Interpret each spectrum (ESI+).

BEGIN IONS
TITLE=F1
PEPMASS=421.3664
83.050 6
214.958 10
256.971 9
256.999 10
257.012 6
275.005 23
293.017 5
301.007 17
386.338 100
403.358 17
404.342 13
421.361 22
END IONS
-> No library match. Formula: undetermined. Losses from the precursor: NH3 to 404.342, H2O to 403.358. tR 3.5 min.

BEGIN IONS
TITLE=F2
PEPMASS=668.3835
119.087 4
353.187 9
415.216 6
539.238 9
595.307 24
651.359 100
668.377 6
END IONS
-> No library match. Formula: undetermined. Losses from the precursor: NH3 to 651.359. tR 3.8 min.

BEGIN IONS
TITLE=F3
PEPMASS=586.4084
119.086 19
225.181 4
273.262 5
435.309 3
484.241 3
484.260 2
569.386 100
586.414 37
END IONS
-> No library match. Formula: undetermined. Losses from the precursor: NH3 to 569.386. By mass alone: 119.086 C9H11+. tR 3.3 min.

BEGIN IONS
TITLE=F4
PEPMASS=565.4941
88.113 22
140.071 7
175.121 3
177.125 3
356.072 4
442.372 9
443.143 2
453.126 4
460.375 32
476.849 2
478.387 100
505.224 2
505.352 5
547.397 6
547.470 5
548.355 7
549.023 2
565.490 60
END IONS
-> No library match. Formula: undetermined. By mass alone: 140.071 C7H10NO2+, 88.113 C5H14N+. tR 3.4 min.

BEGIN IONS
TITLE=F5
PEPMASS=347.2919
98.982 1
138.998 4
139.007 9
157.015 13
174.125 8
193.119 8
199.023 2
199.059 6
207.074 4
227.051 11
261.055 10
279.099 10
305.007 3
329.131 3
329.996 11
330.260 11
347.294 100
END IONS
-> Ion formula probably C21H40NaO2+. This ion alone may not settle the call. tR 4.1 min.

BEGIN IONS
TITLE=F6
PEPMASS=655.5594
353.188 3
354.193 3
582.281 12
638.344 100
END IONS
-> Ion formula probably C38H75N2O6+. This ion alone may not settle the call. Much of the strong signal is not assigned to this ion. tR 3.4 min.

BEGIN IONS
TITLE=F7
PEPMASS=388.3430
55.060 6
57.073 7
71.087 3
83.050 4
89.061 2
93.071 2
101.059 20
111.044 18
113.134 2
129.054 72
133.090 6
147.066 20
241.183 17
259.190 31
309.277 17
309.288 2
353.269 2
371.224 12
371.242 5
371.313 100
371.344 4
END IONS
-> Ion formula probably C22H46NO4+. This ion alone may not settle the call. Estimated probability 0.59. tR 3.5 min.
Assigned peaks: 259.190 C14H27O4+ | 147.066 C6H11O4+ | 129.054 C6H9O3+ | 111.044 C6H7O2+ | 101.059 C5H9O2+ | 83.050 C5H7O+

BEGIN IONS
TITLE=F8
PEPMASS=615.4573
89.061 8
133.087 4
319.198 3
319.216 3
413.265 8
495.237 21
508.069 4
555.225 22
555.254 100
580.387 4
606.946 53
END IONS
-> Ion formula probably C36H64NaO6+. The call may need more than this one scan. tR 3.6 min.

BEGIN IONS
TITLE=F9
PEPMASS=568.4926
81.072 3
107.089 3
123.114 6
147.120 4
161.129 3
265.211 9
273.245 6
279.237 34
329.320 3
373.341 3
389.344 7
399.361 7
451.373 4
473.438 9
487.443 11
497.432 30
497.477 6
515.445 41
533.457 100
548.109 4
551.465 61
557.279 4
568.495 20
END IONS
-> C34H66NO5+; most likely C34H62O5 as [M+NH4]+. No structure assigned. A better scan would help confirm this. Estimated probability 0.84. tR 3.3 min.
Assigned peaks: 568.495 C34H66NO5+ (precursor) | 533.457 C34H61O4+ (H2O + NH3 lost) | 515.445 C34H59O3+ (2 H2O + NH3 lost) | 473.438 C32H57O2+ (C2H9NO3 lost)

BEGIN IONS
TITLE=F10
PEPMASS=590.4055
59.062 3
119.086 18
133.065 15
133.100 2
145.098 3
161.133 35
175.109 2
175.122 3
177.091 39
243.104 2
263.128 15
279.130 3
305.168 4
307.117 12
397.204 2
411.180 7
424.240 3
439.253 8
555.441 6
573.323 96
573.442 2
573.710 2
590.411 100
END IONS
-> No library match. Formula: undetermined. By mass alone: 161.133 C12H17+, 119.086 C9H11+. tR 3.4 min.

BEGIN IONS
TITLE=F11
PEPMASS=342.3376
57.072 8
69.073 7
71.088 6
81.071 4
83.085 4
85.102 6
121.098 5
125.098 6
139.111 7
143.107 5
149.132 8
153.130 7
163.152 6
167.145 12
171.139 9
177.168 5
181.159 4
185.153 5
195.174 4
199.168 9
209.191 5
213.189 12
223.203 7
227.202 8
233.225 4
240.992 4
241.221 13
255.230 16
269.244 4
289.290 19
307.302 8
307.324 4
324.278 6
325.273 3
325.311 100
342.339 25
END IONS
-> Composition C21H44NO2+; not identified further. A better scan would help confirm this. Estimated probability 0.90. tR 4.1 min.
Candidates for C21H40O2 [M+NH4]+, with the chance of each: 10-[(1R,2S)-2-octylcyclopropyl]decanoic acid, CCCCCCCCC1CC1CCCCCCCCCC(=O)O: 16% | 8-[(1S,2R)-2-decylcyclopropyl]octanoic acid, CCCCCCCCCCC1CC1CCCCCCCC(=O)O: 3% | CCCCCCC1CC1CCCCCCCCCCCC(=O)O (in silico): 3% | something else: 78%
Assigned peaks: 342.339 C21H44NO2+ (precursor) | 325.311 C21H41O2+ (NH3 lost) | 289.290 C21H37+ (2 H2O + NH3 lost) | 227.202 C14H27O2+ | 185.153 C11H21O2+ | 171.139 C10H19O2+ | 143.107 C8H15O2+ | 85.102 C6H13+

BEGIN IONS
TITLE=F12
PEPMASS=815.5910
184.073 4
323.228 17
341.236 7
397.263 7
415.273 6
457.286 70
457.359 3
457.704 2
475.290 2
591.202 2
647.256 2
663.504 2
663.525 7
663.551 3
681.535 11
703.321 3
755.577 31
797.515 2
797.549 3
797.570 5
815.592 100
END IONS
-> C44H84N2O9P+; most likely C44H80NO9P as [M+NH4]+. No structure assigned. A better scan would help confirm this. Estimated probability 0.71. tR 3.8 min.
Assigned peaks: 815.592 C44H84N2O9P+ (precursor) | 663.525 C39H72N2O4P+ | 457.286 C23H42N2O5P+ | 415.273 C21H40N2O4P+ | 184.073 C5H15NO4P+

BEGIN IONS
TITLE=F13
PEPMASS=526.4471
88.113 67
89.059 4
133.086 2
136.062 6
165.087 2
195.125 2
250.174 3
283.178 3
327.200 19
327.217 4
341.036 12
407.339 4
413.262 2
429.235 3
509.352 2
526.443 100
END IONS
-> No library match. Tentative formulas, best first: C31H60NO5+ (score 0.29, explains 48%). By mass alone: 89.059 C4H9O2+, 88.113 C5H14N+. tR 4.1 min.

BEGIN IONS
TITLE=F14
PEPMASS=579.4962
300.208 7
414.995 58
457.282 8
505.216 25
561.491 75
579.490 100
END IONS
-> Ion formula probably C36H67O5+. tR 3.5 min.

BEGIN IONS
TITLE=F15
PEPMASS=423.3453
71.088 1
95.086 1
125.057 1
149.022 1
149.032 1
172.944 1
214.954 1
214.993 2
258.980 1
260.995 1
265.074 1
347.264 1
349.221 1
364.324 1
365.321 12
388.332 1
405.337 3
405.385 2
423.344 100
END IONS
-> Ion formula probably C24H48NaO4+. This ion alone may not settle the call. tR 3.7 min.

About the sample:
Species: Homo sapiens
Sample metadata: clinical group: control; material: plasma
Title: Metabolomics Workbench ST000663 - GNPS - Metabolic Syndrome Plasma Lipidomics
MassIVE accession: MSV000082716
